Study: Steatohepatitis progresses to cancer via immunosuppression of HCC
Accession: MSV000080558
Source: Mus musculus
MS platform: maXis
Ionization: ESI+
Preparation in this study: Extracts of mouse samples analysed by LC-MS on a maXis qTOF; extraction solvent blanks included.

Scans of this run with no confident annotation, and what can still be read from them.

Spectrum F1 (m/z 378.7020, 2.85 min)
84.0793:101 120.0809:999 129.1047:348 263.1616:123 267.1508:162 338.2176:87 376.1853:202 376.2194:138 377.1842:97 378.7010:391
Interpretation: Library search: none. No confident formula. Low-mass fragments fit 129.1047 C6H13N2O+.

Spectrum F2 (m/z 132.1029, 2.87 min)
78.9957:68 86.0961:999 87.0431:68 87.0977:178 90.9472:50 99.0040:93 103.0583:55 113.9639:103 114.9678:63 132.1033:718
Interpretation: Ion C6H14NO2+, likely [M+H]+ of C6H13NO2; structure open. Class: Carboxylic acids and derivatives. This scan alone may not settle the call.
Peak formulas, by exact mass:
  m/z 132.1033 precursor
  m/z 87.0431 C4H7O2+ loss of C2H7N
  m/z 86.0961 C5H12N+ loss of CH2O2
Structure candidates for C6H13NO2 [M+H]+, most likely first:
  0.26 Leucine, CC(C)CC(N)C(=O)O
  0.11 Isoleucine, CCC(C)C(N)C(=O)O
  0.05 Norleucine, CCCCC(N)C(=O)O
  0.58 something else

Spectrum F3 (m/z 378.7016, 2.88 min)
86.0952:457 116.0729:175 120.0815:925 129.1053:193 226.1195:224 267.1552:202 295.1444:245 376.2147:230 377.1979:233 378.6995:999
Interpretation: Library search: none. No confident formula. Low-mass fragments fit 116.0729 C5H10NO2+, 86.0952 C5H12N+.

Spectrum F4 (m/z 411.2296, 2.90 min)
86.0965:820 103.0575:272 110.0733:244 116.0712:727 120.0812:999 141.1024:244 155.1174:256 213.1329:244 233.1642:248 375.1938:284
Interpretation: Tentative composition C19H31N4O6+. This ion alone may not settle the call.
Peak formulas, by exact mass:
  m/z 155.1174 C8H15N2O+
  m/z 141.1024 C7H13N2O+
  m/z 120.0812 C8H10N+
  m/z 116.0712 C5H10NO2+
  m/z 86.0965 C5H12N+

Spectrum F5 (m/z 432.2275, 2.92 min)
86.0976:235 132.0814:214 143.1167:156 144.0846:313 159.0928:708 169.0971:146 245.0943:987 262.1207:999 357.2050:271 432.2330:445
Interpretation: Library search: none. No confident formula. Low-mass fragments fit 86.0976 C5H12N+.

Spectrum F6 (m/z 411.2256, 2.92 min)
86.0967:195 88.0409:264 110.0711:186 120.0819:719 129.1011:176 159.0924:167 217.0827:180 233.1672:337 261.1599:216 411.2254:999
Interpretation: Tentative composition C19H31N4O6+. This ion alone may not settle the call.
Peak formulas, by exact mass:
  m/z 411.2254 precursor
  m/z 233.1672 C14H21N2O+
  m/z 217.0827 C8H13N2O5+
  m/z 159.0924 C10H11N2+
  m/z 120.0819 C8H10N+
  m/z 110.0711 C5H8N3+
  m/z 88.0409 C3H6NO2+
  m/z 86.0967 C5H12N+

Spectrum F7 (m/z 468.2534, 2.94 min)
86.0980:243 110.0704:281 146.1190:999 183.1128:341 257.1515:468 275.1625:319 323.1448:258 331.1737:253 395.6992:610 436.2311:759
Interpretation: Tentative composition C26H34N3O5+. This scan alone may not settle the call.
Peak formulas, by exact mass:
  m/z 436.2311 C25H30N3O4+ loss of CH4O
  m/z 331.1737 C23H23O2+
  m/z 275.1625 C12H23N2O5+
  m/z 257.1515 C12H21N2O4+
  m/z 183.1128 C9H15N2O2+
  m/z 146.1190 C7H16NO2+
  m/z 110.0704 C5H8N3+
  m/z 86.0980 C5H12N+

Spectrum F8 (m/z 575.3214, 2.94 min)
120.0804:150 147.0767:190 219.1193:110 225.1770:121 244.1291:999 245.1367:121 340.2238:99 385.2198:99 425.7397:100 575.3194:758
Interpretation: Tentative composition C26H44N6NaO7+. This ion alone may not settle the call.
Peak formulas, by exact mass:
  m/z 575.3194 precursor
  m/z 147.0767 C5H11N2O3+

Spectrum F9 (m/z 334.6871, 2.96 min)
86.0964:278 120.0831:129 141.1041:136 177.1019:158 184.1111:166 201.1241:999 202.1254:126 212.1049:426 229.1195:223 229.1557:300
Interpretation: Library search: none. No confident formula. Low-mass fragments fit 86.0964 C5H12N+.

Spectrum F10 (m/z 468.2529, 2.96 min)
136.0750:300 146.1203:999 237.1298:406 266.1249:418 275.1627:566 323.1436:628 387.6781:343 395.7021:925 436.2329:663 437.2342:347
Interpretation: Ion C26H34N3O5+, likely [M+H]+ of C26H33N3O5; structure open. This scan alone may not settle the call.
Peak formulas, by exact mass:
  m/z 237.1298 C17H17O+
  m/z 146.1203 C7H16NO2+
  m/z 136.0750 C8H10NO+
Structure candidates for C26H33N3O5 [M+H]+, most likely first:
  0.06 COc1cc(C=CC(=O)N(CCCN)CCCCNC(=O)C=Cc2ccc(O)cc2)ccc1O
  0.05 COc1cc(C=CC(=O)N(CCCCN)CCCNC(=O)C=Cc2ccc(O)cc2)ccc1O
  0.05 COc1cc(C=CC(=O)NCCCN(CCCCN)C(=O)C=Cc2ccc(O)cc2)ccc1O
  0.04 COc1cc(C=CC(=O)NCCCNCCCCNC(=O)C=Cc2ccc(O)cc2)ccc1O
  0.03 COc1cc(C=CC(=O)NCCCCNCCCNC(=O)C=Cc2ccc(O)cc2)ccc1O
  0.77 something else

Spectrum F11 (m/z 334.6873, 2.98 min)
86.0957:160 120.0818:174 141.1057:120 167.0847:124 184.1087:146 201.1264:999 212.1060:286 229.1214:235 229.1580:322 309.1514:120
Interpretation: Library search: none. No confident formula. Low-mass fragments fit 86.0957 C5H12N+.

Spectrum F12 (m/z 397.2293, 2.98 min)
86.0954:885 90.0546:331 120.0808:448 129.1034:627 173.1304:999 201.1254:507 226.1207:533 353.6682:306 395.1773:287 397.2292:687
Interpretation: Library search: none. No confident formula. Low-mass fragments fit 90.0546 C3H8NO2+, 86.0954 C5H12N+.

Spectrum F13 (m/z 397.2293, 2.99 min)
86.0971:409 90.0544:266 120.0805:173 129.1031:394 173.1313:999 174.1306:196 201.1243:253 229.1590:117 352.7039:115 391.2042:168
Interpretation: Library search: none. No confident formula. Low-mass fragments fit 90.0544 C3H8NO2+, 86.0971 C5H12N+.

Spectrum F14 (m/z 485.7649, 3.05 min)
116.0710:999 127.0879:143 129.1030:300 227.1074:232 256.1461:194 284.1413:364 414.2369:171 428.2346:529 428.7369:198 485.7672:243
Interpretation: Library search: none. No confident formula. Low-mass fragments fit 116.0710 C5H10NO2+.

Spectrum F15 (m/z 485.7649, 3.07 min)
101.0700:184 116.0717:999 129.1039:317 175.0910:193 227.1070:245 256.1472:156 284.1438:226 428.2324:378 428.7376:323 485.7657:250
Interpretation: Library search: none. No confident formula. Low-mass fragments fit 116.0717 C5H10NO2+, 101.0700 C4H9N2O+.

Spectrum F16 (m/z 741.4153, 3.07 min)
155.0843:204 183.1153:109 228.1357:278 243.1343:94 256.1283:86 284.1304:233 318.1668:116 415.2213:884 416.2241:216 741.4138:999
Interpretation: Tentative composition C33H57N8O11+.
Peak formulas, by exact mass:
  m/z 741.4138 precursor
  m/z 228.1357 C10H18N3O3+
  m/z 183.1153 C9H15N2O2+
  m/z 155.0843 C7H11N2O2+

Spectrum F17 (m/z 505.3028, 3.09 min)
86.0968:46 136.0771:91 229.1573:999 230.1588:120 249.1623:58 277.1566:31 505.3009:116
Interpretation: Tentatively CCC(C)C(NC(=O)C1CCCN1C(=O)C(NC(=O)C(N)Cc1ccc(O)cc1)C(C)CC)C(=O)O or a related isomer (C26H40N4O6, [M+H]+). Class: Polypeptides.
Peak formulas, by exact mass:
  m/z 505.3009 precursor
  m/z 249.1623 C14H21N2O2+
  m/z 229.1573 C11H21N2O3+
  m/z 136.0771 C8H10NO+
  m/z 86.0968 C5H12N+
Structure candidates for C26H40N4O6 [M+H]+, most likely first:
  0.38 CCC(C)C(NC(=O)C1CCCN1C(=O)C(NC(=O)C(N)Cc1ccc(O)cc1)C(C)CC)C(=O)O
  0.03 CCC(C)C(NC(=O)C1CCCN1C(=O)C(CC(C)C)NC(=O)C(N)Cc1ccc(O)cc1)C(=O)O (in silico)
  0.03 CCC(C)C(NC(=O)C(N)Cc1ccc(O)cc1)C(=O)N1CCCC1C(=O)NC(CC(C)C)C(=O)O (in silico)
  0.56 something else

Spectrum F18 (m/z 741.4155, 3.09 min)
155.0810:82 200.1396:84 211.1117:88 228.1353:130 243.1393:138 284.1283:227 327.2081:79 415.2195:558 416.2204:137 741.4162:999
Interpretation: Tentative composition C33H57N8O11+.
Peak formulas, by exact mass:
  m/z 741.4162 precursor
  m/z 228.1353 C10H18N3O3+
  m/z 200.1396 C9H18N3O2+

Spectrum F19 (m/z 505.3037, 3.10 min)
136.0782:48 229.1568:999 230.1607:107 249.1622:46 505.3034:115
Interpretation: Tentatively CCC(C)C(NC(=O)C1CCCN1C(=O)C(NC(=O)C(N)Cc1ccc(O)cc1)C(C)CC)C(=O)O or a related isomer (C26H40N4O6, [M+H]+). Class: Polypeptides.
Peak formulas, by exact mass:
  m/z 505.3034 precursor
  m/z 249.1622 C14H21N2O2+
  m/z 229.1568 C11H21N2O3+
  m/z 136.0782 C8H10NO+
Structure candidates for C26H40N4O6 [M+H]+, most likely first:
  0.38 CCC(C)C(NC(=O)C1CCCN1C(=O)C(NC(=O)C(N)Cc1ccc(O)cc1)C(C)CC)C(=O)O
  0.03 CCC(C)C(NC(=O)C1CCCN1C(=O)C(CC(C)C)NC(=O)C(N)Cc1ccc(O)cc1)C(=O)O (in silico)
  0.03 CCC(C)C(NC(=O)C(N)Cc1ccc(O)cc1)C(=O)N1CCCC1C(=O)NC(CC(C)C)C(=O)O (in silico)
  0.56 something else

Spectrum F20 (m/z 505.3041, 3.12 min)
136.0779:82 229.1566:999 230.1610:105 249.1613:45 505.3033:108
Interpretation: Tentatively CCC(C)C(NC(=O)C1CCCN1C(=O)C(NC(=O)C(N)Cc1ccc(O)cc1)C(C)CC)C(=O)O or a related isomer (C26H40N4O6, [M+H]+). Class: Polypeptides.
Peak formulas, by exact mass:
  m/z 505.3033 precursor
  m/z 249.1613 C14H21N2O2+
  m/z 229.1566 C11H21N2O3+
  m/z 136.0779 C8H10NO+
Structure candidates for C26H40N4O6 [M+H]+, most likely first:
  0.38 CCC(C)C(NC(=O)C1CCCN1C(=O)C(NC(=O)C(N)Cc1ccc(O)cc1)C(C)CC)C(=O)O
  0.03 CCC(C)C(NC(=O)C1CCCN1C(=O)C(CC(C)C)NC(=O)C(N)Cc1ccc(O)cc1)C(=O)O (in silico)
  0.03 CCC(C)C(NC(=O)C(N)Cc1ccc(O)cc1)C(=O)N1CCCC1C(=O)NC(CC(C)C)C(=O)O (in silico)
  0.56 something else

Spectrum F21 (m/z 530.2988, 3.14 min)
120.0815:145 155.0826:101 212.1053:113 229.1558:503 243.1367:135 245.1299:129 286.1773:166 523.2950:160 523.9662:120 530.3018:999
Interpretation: Tentative composition C27H40N5O6+. This scan alone may not settle the call.
Peak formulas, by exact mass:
  m/z 530.3018 precursor
  m/z 245.1299 C14H17N2O2+
  m/z 229.1558 C11H21N2O3+
  m/z 212.1053 C9H14N3O3+
  m/z 155.0826 C7H11N2O2+
  m/z 120.0815 C8H10N+

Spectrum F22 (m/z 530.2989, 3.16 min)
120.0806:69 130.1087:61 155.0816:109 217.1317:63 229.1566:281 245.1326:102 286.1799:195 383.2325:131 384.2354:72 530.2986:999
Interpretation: Ion C27H40N5O6+, likely [M+H]+ of C27H39N5O6; structure open. This scan alone may not settle the call.
Peak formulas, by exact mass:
  m/z 530.2986 precursor
  m/z 229.1566 C11H21N2O3+
  m/z 217.1317 C8H17N4O3+
  m/z 155.0816 C7H11N2O2+
  m/z 120.0806 C8H10N+
Structure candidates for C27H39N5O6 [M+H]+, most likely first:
  0.11 CC(NC(=O)C1CCCN1C(=O)C(N)Cc1ccccc1)C(=O)NC(C(=O)N1CCCC1C(=O)O)C(C)C (in silico)
  0.89 something else

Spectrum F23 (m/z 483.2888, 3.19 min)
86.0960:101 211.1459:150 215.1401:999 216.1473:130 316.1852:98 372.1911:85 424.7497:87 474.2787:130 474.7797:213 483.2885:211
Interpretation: Tentative composition C23H39N4O7+. This ion alone may not settle the call.
Peak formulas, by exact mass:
  m/z 483.2885 precursor
  m/z 316.1852 C14H26N3O5+
  m/z 215.1401 C10H19N2O3+
  m/z 211.1459 C11H19N2O2+
  m/z 86.0960 C5H12N+

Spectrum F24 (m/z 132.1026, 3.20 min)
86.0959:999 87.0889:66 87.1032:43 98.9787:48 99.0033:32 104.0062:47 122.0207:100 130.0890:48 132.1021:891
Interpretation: Tentatively Leucine, CC(C)CC(N)C(=O)O or a related isomer (C6H13NO2, [M+H]+). Class: Carboxylic acids and derivatives.
Peak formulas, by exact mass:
  m/z 132.1021 precursor
  m/z 86.0959 C5H12N+ loss of CH2O2
Structure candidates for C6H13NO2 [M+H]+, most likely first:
  0.58 Leucine, CC(C)CC(N)C(=O)O
  0.06 Isoleucine, CCC(C)C(N)C(=O)O
  0.36 something else

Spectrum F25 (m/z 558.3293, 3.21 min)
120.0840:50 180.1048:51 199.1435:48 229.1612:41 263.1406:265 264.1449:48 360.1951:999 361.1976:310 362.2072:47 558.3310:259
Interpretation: Tentative composition C29H44N5O6+.
Peak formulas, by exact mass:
  m/z 558.3310 precursor
  m/z 360.1951 C19H26N3O4+
  m/z 263.1406 C14H19N2O3+
  m/z 229.1612 C16H21O+
  m/z 180.1048 C10H14NO2+
Structure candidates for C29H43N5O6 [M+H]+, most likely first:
  0.14 CC(C)C(N)C(=O)NC(C(=O)N1CCCC1C(=O)N1CCCC1C(=O)NC(Cc1ccccc1)C(=O)O)C(C)C
  0.03 CNC(C)C(=O)NC(C(=O)N1CC(NC(=O)CCC(=O)O)CC1C(=O)NC1CCCc2ccccc21)C(C)(C)C
  0.83 something else

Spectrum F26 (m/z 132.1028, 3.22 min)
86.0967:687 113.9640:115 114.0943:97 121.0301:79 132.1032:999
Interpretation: Tentatively Leucine, CC(C)CC(N)C(=O)O or a related isomer (C6H13NO2, [M+H]+). Class: Carboxylic acids and derivatives.
Peak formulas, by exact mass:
  m/z 132.1032 precursor
  m/z 86.0967 C5H12N+ loss of CH2O2
Structure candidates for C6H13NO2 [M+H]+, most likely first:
  0.63 Leucine, CC(C)CC(N)C(=O)O
  0.06 Isoleucine, CCC(C)C(N)C(=O)O
  0.31 something else

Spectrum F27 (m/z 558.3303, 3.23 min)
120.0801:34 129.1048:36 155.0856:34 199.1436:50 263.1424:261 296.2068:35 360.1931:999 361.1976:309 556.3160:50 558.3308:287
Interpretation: Tentatively CC(C)C(N)C(=O)NC(C(=O)N1CCCC1C(=O)N1CCCC1C(=O)NC(Cc1ccccc1)C(=O)O)C(C)C or a related isomer (C29H43N5O6, [M+H]+). Class: Polypeptides.
Structure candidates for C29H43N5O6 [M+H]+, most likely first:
  0.65 CC(C)C(N)C(=O)NC(C(=O)N1CCCC1C(=O)N1CCCC1C(=O)NC(Cc1ccccc1)C(=O)O)C(C)C
  0.35 something else

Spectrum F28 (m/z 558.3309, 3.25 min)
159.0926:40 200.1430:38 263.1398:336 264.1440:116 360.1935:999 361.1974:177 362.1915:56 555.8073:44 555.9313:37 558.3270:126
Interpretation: Tentatively CC(C)C(N)C(=O)NC(C(=O)N1CCCC1C(=O)N1CCCC1C(=O)NC(Cc1ccccc1)C(=O)O)C(C)C or a related isomer (C29H43N5O6, [M+H]+). Class: Polypeptides. This scan alone may not settle the call.
Structure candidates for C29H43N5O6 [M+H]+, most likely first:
  0.62 CC(C)C(N)C(=O)NC(C(=O)N1CCCC1C(=O)N1CCCC1C(=O)NC(Cc1ccccc1)C(=O)O)C(C)C
  0.38 something else

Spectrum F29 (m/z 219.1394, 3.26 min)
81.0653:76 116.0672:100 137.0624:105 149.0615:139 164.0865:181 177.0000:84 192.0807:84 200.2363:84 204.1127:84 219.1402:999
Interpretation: Ion formula C14H19O2+; adduct and structure open. This scan alone may not settle the call.

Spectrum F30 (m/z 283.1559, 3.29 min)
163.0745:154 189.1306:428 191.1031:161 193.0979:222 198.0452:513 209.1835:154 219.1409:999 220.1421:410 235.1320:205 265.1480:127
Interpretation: Ion formula C15H23O5+; adduct and structure open.

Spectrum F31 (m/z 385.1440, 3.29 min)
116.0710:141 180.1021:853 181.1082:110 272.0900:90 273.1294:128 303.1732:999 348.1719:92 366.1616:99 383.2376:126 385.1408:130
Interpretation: Tentative composition C17H25N2O6S+. This scan alone may not settle the call.
Peak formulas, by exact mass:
  m/z 385.1408 precursor
  m/z 303.1732 C17H23N2O3+ loss of H2O3S
  m/z 273.1294 C12H21N2O3S+
  m/z 180.1021 C10H14NO2+
  m/z 116.0710 C5H10NO2+

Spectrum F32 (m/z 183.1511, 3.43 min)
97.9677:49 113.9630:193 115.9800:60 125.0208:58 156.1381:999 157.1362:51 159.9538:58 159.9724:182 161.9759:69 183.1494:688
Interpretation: Ion C10H19N2O+, likely [M+H]+ of C10H18N2O; structure open. This scan alone may not settle the call.
Peak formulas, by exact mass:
  m/z 183.1494 precursor
  m/z 157.1362 C8H17N2O+ loss of C2H2
  m/z 156.1381 C9H18NO+ loss of HCN

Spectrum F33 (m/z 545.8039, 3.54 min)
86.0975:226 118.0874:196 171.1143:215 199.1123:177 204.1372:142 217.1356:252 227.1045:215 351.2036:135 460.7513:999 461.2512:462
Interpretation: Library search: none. No confident formula. Low-mass fragments fit 118.0874 C5H12NO2+, 86.0975 C5H12N+.

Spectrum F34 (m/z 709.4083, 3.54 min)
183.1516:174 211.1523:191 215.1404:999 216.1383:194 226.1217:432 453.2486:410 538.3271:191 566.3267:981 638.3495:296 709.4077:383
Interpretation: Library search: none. No confident formula.
